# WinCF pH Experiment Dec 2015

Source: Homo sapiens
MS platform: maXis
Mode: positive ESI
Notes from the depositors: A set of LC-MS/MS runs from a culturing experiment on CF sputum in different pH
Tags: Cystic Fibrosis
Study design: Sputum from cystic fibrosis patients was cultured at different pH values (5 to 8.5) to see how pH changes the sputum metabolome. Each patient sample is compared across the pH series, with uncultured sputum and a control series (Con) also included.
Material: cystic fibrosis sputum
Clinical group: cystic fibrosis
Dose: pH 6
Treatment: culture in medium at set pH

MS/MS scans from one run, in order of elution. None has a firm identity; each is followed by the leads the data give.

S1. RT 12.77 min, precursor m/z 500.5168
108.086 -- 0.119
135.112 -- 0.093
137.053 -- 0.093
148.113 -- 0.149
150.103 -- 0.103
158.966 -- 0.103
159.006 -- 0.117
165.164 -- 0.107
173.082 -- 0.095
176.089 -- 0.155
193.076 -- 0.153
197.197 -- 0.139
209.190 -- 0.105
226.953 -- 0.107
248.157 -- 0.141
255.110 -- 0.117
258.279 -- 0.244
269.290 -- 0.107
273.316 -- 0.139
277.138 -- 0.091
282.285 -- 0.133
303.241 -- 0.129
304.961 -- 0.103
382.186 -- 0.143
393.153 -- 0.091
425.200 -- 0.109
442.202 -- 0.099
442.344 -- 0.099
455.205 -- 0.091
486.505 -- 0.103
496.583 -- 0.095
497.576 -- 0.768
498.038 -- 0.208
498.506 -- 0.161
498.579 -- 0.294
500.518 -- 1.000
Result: By mass alone: 165.164 C12H21+, 148.113 C10H14N+. No confident formula. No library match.

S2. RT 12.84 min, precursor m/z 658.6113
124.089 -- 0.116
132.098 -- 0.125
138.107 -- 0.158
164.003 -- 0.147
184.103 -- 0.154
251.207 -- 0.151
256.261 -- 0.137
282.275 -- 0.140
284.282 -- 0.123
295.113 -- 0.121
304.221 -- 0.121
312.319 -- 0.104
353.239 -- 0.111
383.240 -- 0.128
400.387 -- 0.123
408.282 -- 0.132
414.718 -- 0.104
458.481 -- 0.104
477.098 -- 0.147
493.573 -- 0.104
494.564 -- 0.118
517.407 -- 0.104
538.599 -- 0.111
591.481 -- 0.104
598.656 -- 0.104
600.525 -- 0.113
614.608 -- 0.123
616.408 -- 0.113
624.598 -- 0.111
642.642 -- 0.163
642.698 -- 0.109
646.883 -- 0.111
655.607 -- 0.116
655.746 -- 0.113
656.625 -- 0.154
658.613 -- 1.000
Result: Tentative composition C41H81NNaO3+. This ion alone may not settle the call. Much of the strong signal is not assigned to this ion.

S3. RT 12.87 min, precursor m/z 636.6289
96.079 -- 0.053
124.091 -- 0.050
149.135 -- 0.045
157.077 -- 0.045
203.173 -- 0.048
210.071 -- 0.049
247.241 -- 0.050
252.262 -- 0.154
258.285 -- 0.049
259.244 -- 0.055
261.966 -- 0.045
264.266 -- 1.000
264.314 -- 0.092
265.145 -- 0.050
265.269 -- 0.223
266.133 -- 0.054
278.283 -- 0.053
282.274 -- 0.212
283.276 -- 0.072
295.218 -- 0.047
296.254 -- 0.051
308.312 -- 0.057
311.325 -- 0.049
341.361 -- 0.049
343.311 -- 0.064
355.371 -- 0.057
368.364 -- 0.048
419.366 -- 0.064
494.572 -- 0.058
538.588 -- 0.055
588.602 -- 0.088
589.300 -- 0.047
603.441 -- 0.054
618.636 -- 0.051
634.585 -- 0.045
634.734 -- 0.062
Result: A weak lead: Cer 41:1;O2, C41H81NO3, [M+H]+.
Peak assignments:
  588.602: C40H78NO+ loss of CH4O2
  538.588: C36H76NO+ loss of C5H6O2
  278.283: C19H36N+
  264.266: C18H34N+
  247.241: C18H31+

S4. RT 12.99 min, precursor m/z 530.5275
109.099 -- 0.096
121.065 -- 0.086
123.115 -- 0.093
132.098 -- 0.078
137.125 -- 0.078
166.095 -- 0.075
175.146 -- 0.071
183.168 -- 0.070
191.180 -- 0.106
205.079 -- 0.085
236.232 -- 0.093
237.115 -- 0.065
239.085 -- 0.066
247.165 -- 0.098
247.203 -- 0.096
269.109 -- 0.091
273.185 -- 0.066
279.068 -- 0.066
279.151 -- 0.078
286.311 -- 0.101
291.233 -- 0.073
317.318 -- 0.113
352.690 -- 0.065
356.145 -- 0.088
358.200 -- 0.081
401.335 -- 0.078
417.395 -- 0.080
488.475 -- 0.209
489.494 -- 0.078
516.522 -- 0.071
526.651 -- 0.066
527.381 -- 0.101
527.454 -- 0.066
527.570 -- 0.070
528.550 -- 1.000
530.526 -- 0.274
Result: Tentative composition C36H68NO+. A better scan would help confirm this.
